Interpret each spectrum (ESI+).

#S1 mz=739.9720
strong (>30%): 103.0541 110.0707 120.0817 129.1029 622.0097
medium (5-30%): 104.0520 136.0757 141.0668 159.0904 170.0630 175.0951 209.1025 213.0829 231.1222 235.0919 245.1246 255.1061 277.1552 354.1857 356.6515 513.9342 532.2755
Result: Low-mass fragments fit 103.0541 C8H7+. Elutes at 7.6 min.

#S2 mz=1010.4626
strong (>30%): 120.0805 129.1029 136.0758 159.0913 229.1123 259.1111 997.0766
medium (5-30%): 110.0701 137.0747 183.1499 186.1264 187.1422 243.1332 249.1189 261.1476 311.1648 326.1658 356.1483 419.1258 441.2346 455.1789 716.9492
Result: No confident match or formula. Elutes at 7.6 min.

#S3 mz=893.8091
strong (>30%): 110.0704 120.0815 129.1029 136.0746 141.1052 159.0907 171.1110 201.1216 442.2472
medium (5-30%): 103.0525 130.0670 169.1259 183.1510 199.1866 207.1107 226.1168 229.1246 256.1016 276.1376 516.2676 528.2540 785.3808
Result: Unassigned. Elutes at 7.4 min.

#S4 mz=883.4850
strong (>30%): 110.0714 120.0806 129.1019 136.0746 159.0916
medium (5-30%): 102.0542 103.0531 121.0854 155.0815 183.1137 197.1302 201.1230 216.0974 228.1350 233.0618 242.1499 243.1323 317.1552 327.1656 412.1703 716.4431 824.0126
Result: Low-mass fragments fit 102.0542 C4H8NO2+. Elutes at 7.2 min.

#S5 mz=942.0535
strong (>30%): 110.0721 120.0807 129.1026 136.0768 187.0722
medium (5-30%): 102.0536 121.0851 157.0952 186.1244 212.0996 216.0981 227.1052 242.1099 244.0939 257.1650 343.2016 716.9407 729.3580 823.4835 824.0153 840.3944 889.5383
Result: Low-mass fragments fit 102.0536 C4H8NO2+. Elutes at 7.4 min.

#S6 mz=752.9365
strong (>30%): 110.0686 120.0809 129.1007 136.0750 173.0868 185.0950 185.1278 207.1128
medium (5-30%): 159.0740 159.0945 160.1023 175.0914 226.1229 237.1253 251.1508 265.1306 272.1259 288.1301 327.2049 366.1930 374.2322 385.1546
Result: Not annotated. Elutes at 7.7 min.

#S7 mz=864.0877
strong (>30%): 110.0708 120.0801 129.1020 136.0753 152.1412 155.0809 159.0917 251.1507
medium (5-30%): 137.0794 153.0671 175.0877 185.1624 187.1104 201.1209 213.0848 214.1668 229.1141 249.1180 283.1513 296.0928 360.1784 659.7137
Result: No confident match or formula. Elutes at 7.4 min.

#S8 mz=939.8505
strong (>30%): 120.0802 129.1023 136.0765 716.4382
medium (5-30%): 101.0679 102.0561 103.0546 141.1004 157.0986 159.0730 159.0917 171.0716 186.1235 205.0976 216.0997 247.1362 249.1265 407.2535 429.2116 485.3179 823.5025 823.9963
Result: Low-mass fragments fit 136.0765 C8H10NO+, 103.0546 C8H7+. Often a marker: 136.0765 (tyrosine immonium); isomers are possible. Elutes at 7.3 min.

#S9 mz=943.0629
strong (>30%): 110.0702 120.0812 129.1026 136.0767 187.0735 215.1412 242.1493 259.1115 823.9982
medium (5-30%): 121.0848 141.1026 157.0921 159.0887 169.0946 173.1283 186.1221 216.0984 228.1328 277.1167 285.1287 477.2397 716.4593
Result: Low-mass fragments fit 141.1026 C7H13N2O+. Elutes at 7.2 min.

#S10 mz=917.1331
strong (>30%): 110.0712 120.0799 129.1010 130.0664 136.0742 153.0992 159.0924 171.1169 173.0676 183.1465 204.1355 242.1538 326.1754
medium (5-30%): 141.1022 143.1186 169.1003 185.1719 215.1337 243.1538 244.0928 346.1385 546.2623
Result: Low-mass fragments fit 171.1169 C13H15+, 143.1186 C7H15N2O+. Elutes at 8.0 min.

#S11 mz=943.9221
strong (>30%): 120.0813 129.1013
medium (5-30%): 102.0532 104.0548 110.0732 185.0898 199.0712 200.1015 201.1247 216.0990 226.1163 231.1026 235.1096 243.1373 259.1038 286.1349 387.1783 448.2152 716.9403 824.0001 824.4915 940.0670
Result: Not annotated. Elutes at 7.3 min.

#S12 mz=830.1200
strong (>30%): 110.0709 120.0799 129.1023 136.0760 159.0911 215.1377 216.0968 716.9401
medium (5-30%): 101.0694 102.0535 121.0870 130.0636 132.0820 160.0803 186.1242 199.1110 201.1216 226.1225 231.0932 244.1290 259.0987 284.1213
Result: Low-mass fragments fit 102.0535 C4H8NO2+, 101.0694 C4H9N2O+. Elutes at 7.2 min.

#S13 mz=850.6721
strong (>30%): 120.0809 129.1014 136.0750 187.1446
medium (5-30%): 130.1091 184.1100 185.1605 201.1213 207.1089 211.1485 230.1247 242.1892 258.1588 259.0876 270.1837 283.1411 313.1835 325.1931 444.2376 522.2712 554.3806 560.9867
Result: No annotation. Elutes at 8.0 min.

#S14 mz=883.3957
strong (>30%): 120.0802 129.1024 136.0758 [C8H10NO+] 153.1043 159.0901 [C10H11N2+] 216.0991 235.1049 240.1403 736.4200 [C42H54N7O5+]
medium (5-30%): 131.1212 155.0814 [C7H11N2O2+] 181.0618 [C8H9N2O3+] 192.0961 200.1399 225.1192 230.1312 300.1299 356.1659 622.0334 626.7117 698.4000 741.3634
Result: Tentative composition C45H55N8O11+. Confidence 0.54. Elutes at 7.9 min.

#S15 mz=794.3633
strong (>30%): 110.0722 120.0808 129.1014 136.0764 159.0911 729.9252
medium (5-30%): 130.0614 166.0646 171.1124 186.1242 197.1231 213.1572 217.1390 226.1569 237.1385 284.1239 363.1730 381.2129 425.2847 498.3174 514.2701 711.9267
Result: Low-mass fragments fit 136.0764 C8H10NO+. Often a marker: 136.0764 (tyrosine immonium); isomers are possible. Elutes at 7.4 min.

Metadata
Species: Homo sapiens
MS platform: maXis
Sample metadata: method: aqueous extract, maXis; material: gastrointestinal mucosal biopsy or stool
Project: Human dataset
Keywords: Human, Gastrointestinal tract
